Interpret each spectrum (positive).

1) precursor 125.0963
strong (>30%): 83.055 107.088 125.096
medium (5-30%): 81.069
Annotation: C8H13O+; most likely C8H12O as [M+H]+. No structure assigned. Eluted at 1.4 min.

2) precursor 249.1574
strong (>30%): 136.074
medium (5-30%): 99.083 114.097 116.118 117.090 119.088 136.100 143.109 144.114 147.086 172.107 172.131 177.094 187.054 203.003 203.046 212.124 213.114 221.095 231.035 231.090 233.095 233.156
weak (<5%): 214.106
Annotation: Composition C12H22N2NaO2+; not identified further. This scan alone may not settle the call. Eluted at 1.4 min.

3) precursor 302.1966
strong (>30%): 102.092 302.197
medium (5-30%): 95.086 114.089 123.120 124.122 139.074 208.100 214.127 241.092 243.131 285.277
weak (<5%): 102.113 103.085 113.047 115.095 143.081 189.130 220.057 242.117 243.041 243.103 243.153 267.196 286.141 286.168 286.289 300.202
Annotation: Composition C15H28NO5+; not identified further. This scan alone may not settle the call. Eluted at 1.4 min.

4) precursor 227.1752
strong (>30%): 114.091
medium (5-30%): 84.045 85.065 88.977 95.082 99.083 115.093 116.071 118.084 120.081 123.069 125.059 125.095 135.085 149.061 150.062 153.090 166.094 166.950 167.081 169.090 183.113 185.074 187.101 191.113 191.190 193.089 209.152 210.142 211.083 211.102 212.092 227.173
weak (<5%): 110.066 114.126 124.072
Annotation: Ion formula probably C12H23N2O2+. (p = 0.59). Eluted at 1.4 min.
Peak assignments: 183.113: C9H15N2O2+ | 153.090: C9H13O2+ | 125.095: C8H13O+ | 125.059: C7H9O2+ | 120.081: C8H10N+ | 116.071: C5H10NO2+ | 114.126: C7H16N+ | 114.091: C6H12NO+ | 85.065: C5H9O+ | 84.045: C4H6NO+

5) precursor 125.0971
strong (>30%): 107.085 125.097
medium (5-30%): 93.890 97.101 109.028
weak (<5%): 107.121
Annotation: Ion formula probably C8H13O+. (p = 0.85). Eluted at 1.4 min.
Peak assignments: 125.097: C8H13O+ precursor | 107.085: C8H11+ | 97.101: C7H13+
Ranked candidates for C8H12O [M+H]+: 2,3-Dimethyl-2-cyclohexen-1-one, CC1=C(C)C(=O)CCC1: 0.09 | 3,4,4-Trimethyl-2-cyclopenten-1-one, CC1=CC(=O)CC1(C)C: 0.04 | 5-methylhepta-4,6-dien-3-one, C=CC(C)=CC(=O)CC: 0.03 | none of these: 0.84

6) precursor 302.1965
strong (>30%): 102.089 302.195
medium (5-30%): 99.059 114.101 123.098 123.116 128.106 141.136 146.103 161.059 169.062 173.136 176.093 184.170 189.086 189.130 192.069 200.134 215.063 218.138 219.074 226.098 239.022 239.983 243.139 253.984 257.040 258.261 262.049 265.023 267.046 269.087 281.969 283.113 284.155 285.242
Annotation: Ion formula probably C15H28NO5+. This scan alone may not settle the call. Eluted at 1.4 min.

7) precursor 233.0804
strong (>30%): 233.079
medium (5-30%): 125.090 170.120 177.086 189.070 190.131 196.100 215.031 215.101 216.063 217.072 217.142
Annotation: Ion formula probably C11H14NaO4+. This scan alone may not settle the call. Much of the strong signal is not assigned to this ion. Eluted at 1.4 min.

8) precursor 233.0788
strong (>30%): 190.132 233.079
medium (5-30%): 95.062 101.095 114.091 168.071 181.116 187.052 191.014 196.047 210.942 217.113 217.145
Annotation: Ion formula probably C11H14NaO4+. This scan alone may not settle the call. Eluted at 1.4 min.

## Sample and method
Source: Homo sapiens
Mass spectrometer: maXis
Time: Week 11
Material: skin swab, upper back
Clinical group: healthy
Method: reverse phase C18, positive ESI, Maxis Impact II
Project: Lululemon clothes study
Keywords: clothes, beauty
